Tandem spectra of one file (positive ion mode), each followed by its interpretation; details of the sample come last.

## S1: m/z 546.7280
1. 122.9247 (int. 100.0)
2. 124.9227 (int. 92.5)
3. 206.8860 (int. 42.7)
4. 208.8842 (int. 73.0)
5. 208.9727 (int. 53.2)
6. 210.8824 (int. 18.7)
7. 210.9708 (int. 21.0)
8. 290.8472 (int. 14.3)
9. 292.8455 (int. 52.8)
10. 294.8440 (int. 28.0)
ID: Reads as inorganic or metal-containing ion. Observed at 1.2 min. CE 40.

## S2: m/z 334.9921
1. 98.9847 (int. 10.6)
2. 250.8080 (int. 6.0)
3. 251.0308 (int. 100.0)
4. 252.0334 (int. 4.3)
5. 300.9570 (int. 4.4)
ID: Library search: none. Candidate ion formulas, none certain: C11H12ClN2O4S2+ 0.26. Observed at 1.2 min. CE 40.

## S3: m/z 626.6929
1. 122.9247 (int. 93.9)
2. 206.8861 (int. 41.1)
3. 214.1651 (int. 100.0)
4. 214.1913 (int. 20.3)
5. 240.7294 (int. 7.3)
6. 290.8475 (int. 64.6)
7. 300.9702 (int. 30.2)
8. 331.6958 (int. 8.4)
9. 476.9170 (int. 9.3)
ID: Reads as inorganic or metal-containing ion. Observed at 1.2 min. CE 40.

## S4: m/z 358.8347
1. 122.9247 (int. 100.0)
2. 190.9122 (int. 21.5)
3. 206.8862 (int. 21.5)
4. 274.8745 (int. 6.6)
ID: Reads as inorganic or metal-containing ion. Observed at 1.2 min. CE 40.

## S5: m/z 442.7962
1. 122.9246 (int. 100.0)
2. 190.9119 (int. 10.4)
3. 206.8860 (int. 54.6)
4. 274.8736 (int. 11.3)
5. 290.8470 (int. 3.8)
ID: Reads as inorganic or metal-containing ion. Observed at 1.2 min. CE 40.

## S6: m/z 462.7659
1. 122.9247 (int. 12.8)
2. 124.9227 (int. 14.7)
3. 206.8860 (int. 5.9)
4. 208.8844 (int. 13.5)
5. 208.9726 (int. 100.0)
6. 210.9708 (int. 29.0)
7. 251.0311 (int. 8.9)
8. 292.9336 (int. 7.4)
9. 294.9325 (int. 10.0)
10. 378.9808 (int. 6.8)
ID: Reads as inorganic or metal-containing ion. Observed at 1.2 min. CE 40.

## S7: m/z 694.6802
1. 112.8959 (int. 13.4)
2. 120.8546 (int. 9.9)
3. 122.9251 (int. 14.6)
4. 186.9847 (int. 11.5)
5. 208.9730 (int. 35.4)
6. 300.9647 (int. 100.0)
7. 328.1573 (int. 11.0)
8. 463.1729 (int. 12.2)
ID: Reads as inorganic or metal-containing ion. Observed at 1.3 min. CE 40.

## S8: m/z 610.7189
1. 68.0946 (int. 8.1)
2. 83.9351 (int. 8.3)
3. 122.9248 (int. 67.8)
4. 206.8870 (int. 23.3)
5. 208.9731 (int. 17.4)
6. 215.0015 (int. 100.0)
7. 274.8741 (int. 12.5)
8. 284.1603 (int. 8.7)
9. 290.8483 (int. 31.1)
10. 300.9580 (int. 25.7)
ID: Reads as inorganic or metal-containing ion. Observed at 1.2 min. CE 40.

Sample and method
Sample origin: Triticum aestivum
Instrument: Thermo Q Exactive HF-X Orbitrap
Material: grain
Method: positive polarity, C18
Strain: Zhengmai 7698
Extract: 80% methanol
Sample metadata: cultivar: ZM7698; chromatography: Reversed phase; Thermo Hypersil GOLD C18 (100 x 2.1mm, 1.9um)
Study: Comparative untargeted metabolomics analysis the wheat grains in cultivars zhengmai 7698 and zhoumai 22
